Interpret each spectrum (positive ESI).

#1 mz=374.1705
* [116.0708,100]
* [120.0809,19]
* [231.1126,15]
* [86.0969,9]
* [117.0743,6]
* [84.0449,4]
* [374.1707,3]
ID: Tentatively O=C1CCC(C(=O)NC(Cc2ccccc2)C(=O)N2CCCC2C(=O)O)N1 or a related isomer (C19H23N3O5, [M+H]+). RT = 1.9 min.
Chance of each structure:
O=C1CCC(C(=O)NC(Cc2ccccc2)C(=O)N2CCCC2C(=O)O)N1 as [M+H]+ (0.59)
Glu-Phe-Pro, NC(CCC(=O)O)C(=O)NC(Cc1ccccc1)C(=O)N1CCCC1C(=O)O as [M+H-H2O]+ (0.08)
none of these (0.33)
Peaks:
374.1707 = C19H24N3O5+ (precursor)
231.1126 = C13H15N2O2+
120.0809 = C8H10N+
116.0708 = C5H10NO2+
86.0969 = C5H12N+
84.0449 = C4H6NO+

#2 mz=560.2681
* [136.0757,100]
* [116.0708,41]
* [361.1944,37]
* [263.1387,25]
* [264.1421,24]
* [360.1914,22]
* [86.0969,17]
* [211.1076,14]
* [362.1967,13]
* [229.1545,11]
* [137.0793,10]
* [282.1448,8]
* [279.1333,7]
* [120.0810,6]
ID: C27H38N5O8+; most likely C27H37N5O8 as [M+H]+. No structure assigned. RT = 2.0 min.
Peaks:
361.1944 = C14H27N5O6+•
360.1914 = C19H26N3O4+
282.1448 = C13H20N3O4+
279.1333 = C14H19N2O4+
263.1387 = C14H19N2O3+
229.1545 = C11H21N2O3+
211.1076 = C10H15N2O3+
136.0757 = C8H10NO+
120.0810 = C8H10N+
116.0708 = C5H10NO2+
86.0969 = C5H12N+

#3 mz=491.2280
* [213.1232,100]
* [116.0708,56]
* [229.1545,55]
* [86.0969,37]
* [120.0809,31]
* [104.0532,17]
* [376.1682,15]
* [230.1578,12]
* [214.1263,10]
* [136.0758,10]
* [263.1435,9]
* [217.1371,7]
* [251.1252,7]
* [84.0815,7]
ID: Low-mass fragments fit 136.0758 C8H10NO+, 120.0809 C8H10N+, 116.0708 C5H10NO2+, 86.0969 C5H12N+. Possible markers: 120.0809 (phenylalanine immonium), 86.0969 (leucine or isoleucine immonium). No confident formula. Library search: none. RT = 2.0 min

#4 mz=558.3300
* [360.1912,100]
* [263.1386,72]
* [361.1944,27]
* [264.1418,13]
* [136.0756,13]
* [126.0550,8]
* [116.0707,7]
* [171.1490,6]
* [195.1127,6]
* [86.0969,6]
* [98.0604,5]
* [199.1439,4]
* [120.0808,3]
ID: Likely CC(C)C(N)C(=O)NC(C(=O)N1CCCC1C(=O)N1CCCC1C(=O)NC(Cc1ccccc1)C(=O)O)C(C)C or a close isomer (C29H43N5O6, [M+H]+). Class: Polypeptides. RT = 2.0 min.
Chance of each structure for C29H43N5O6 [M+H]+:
CC(C)C(N)C(=O)NC(C(=O)N1CCCC1C(=O)N1CCCC1C(=O)NC(Cc1ccccc1)C(=O)O)C(C)C (0.77)
none of these (0.23)
Peaks:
360.1912 = C19H26N3O4+
263.1386 = C14H19N2O3+
195.1127 = C10H15N2O2+
171.1490 = C9H19N2O+
136.0756 = C8H10NO+
126.0550 = C6H8NO2+
116.0707 = C5H10NO2+
98.0604 = C5H8NO+
86.0969 = C5H12N+

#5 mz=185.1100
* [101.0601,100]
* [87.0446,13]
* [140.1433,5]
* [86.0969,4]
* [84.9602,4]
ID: No confident formula. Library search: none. RT = 2.0 min

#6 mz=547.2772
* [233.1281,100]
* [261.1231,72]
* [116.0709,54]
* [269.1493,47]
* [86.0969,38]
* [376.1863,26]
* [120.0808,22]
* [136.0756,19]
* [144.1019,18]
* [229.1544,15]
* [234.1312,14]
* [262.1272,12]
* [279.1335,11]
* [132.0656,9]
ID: Low-mass fragments fit 144.1019 C7H14NO2+, 136.0756 C8H10NO+, 132.0656 C5H10NO3+, 120.0808 C8H10N+, 116.0709 C5H10NO2+, 86.0969 C5H12N+. Possible markers: 136.0756 (tyrosine immonium), 120.0808 (phenylalanine immonium), 86.0969 (leucine or isoleucine immonium). Candidate ion formulas, none certain: C25H44N2O9P+, score 0.37. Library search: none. RT = 2.0 min

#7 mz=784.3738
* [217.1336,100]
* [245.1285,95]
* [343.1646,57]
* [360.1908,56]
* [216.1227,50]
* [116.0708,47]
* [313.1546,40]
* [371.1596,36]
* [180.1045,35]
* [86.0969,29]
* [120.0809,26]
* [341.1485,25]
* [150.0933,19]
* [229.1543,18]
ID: C39H54N5O12+; most likely C39H53N5O12 as [M+H]+. No structure assigned. RT = 2.0 min.
Chance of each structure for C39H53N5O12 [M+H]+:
CC(C)C(NCC(=O)C(O)C(O)C(O)CO)C(=O)NC(Cc1ccc(O)cc1)C(=O)N1CCCC1C(=O)NC(Cc1ccccc1)C(=O)N1CCCC1C(=O)O (in silico) (0.12)
CC(C)C(NC(=O)C(Cc1ccc(O)cc1)NCC(=O)C(O)C(O)C(O)CO)C(=O)N1CCCC1C(=O)NC(Cc1ccccc1)C(=O)N1CCCC1C(=O)O (in silico) (0.03)
none of these (0.85)
Peaks:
371.1596 = C20H23N2O5+
360.1908 = C19H26N3O4+
343.1646 = C19H23N2O4+
313.1546 = C18H21N2O3+
245.1285 = C14H17N2O2+
229.1543 = C11H21N2O3+
217.1336 = C13H17N2O+
216.1227 = C10H18NO4+
120.0809 = C8H10N+
116.0708 = C5H10NO2+
86.0969 = C5H12N+

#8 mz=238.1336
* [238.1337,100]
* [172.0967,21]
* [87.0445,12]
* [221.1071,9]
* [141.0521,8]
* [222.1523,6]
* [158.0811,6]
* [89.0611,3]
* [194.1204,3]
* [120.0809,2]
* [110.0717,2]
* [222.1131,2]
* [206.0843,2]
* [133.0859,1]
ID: Mass differences fit NH3 to 221.1071. Low-mass fragments fit 87.0445 C4H7O2+. No confident formula. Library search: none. RT = 2.0 min

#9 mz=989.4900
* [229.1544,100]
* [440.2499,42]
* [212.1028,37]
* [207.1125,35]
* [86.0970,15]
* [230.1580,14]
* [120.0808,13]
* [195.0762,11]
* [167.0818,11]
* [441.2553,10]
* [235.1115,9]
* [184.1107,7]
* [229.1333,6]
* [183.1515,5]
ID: Low-mass fragments fit 167.0818 C8H11N2O2+, 120.0808 C8H10N+, 86.0970 C5H12N+. Possible markers: 86.0970 (leucine or isoleucine immonium). No confident formula. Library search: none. RT = 2.0 min

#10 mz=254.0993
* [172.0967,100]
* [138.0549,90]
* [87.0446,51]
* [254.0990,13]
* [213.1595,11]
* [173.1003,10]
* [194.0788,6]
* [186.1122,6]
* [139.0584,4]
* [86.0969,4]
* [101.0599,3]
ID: Tentatively 2-[acetyl(2-acetyloxyethyl)amino]ethyl acetate, CC(=O)OCCN(CCOC(C)=O)C(C)=O (C10H17NO5, [M+Na]+). RT = 2.0 min.
Chance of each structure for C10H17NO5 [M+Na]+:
2-[acetyl(2-acetyloxyethyl)amino]ethyl acetate, CC(=O)OCCN(CCOC(C)=O)C(C)=O (0.60)
none of these (0.40)
Peaks:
254.0990 = C10H17NNaO5+ (precursor)
194.0788 = C8H13NNaO3+ loss of C2H4O2
186.1122 = C9H16NO3+ loss of CHNaO2
172.0967 = C8H14NO3+ loss of C2H3NaO2
138.0549 = C7H8NO2+
87.0446 = C4H7O2+

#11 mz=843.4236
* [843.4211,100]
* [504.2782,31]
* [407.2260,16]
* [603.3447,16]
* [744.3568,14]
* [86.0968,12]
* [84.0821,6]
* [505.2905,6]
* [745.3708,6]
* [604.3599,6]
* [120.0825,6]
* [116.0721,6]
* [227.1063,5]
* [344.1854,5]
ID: C38H60N8NaO12+; most likely C38H60N8O12 as [M+Na]+. No structure assigned. Another ion of the same compound would help confirm this. RT = 2.0 min.
Peaks:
843.4211 = C38H60N8NaO12+ (precursor)
227.1063 = C15H15O2+
86.0968 = C5H12N+

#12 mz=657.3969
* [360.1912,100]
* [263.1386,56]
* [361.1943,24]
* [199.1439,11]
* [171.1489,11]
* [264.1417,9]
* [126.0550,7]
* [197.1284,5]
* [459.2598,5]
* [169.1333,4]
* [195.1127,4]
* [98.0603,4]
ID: Likely CC(C)C(N)C(=O)NC(C(=O)NC(C(=O)N1CCCC1C(=O)N1CCCC1C(=O)NC(Cc1ccccc1)C(=O)O)C(C)C)C(C)C or a close isomer (C34H52N6O7, [M+H]+). Class: Polypeptides. RT = 2.1 min.
Chance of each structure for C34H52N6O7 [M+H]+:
CC(C)C(N)C(=O)NC(C(=O)NC(C(=O)N1CCCC1C(=O)N1CCCC1C(=O)NC(Cc1ccccc1)C(=O)O)C(C)C)C(C)C (0.72)
none of these (0.28)
Peaks:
459.2598 = C24H35N4O5+
360.1912 = C19H26N3O4+
263.1386 = C14H19N2O3+
199.1439 = C10H19N2O2+
197.1284 = C10H17N2O2+
195.1127 = C10H15N2O2+
171.1489 = C9H19N2O+
169.1333 = C9H17N2O+
126.0550 = C6H8NO2+

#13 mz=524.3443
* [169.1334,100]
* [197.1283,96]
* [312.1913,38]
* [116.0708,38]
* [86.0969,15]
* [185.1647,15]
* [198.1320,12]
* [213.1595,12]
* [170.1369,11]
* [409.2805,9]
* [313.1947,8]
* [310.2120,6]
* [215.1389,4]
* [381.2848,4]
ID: Tentatively CC(C)CC(NC(=O)C(N)C(C)C)C(=O)N1CCCC1C(=O)NC(C(=O)N1CCCC1C(=O)O)C(C)C or a related isomer (C26H45N5O6, [M+H]+). Class: Polypeptides. RT = 2.1 min.
Chance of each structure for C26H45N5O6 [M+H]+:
CC(C)CC(NC(=O)C(N)C(C)C)C(=O)N1CCCC1C(=O)NC(C(=O)N1CCCC1C(=O)O)C(C)C (0.58)
CCC(C)C(NC(=O)C(N)C(C)C)C(=O)N1CCCC1C(=O)NC(C(=O)N1CCCC1C(=O)O)C(C)C (in silico) (0.03)
none of these (0.39)
Peaks:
409.2805 = C21H37N4O4+
312.1913 = C15H26N3O4+
310.2120 = C16H28N3O3+
215.1389 = C10H19N2O3+
213.1595 = C11H21N2O2+
197.1283 = C10H17N2O2+
185.1647 = C10H21N2O+
169.1334 = C9H17N2O+
116.0708 = C5H10NO2+
86.0969 = C5H12N+

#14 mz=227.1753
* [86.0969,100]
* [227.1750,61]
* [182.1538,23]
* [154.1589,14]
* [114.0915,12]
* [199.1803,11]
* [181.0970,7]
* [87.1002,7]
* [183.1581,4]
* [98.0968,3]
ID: Tentatively Cyclo(L-leucyl-leucyl), CC(C)CC1NC(=O)C(CC(C)C)NC1=O or a related isomer (C12H22N2O2, [M+H]+). Class: Carboxylic acids and derivatives. RT = 2.1 min.
Chance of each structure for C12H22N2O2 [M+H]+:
Cyclo(L-leucyl-leucyl), CC(C)CC1NC(=O)C(CC(C)C)NC1=O (0.50)
Cyclo-(Leu-Ile), CCC(C)C1N=C(O)C(CC(C)C)N=C1O (0.04)
none of these (0.46)
Peaks:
227.1750 = C12H23N2O2+ (precursor)
199.1803 = C11H23N2O+ loss of CO
182.1538 = C11H20NO+ loss of CH3NO
154.1589 = C10H20N+ loss of C2H3NO2
114.0915 = C6H12NO+
86.0969 = C5H12N+

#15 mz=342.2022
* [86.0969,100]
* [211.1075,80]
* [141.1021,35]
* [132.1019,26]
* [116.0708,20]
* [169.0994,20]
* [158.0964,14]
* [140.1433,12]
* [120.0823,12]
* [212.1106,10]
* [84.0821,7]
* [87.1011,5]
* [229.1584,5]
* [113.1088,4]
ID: Best ion formula, uncertain: C16H28N3O5+. RT = 2.1 min.
Peaks:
211.1075 = C10H15N2O3+
158.0964 = C11H12N+
141.1021 = C7H13N2O+
140.1433 = C9H18N+
132.1019 = C6H14NO2+
116.0708 = C5H10NO2+
86.0969 = C5H12N+

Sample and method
Source: Rothia sp.
Instrument: Q-Exactive
Preparation in this study: Methanol extracts of Rothia isolates analysed by non-targeted LC-MS/MS on a Q-Exactive.
Study design: Non-targeted LC-MS/MS profiling of methanol extracts from two Rothia isolates, with an agar blank, to look at their metabolites including valinomycin. The design compares two isolates.
This injection: strain: isolate 4; extract: methanol
Study: Rothia Isolates
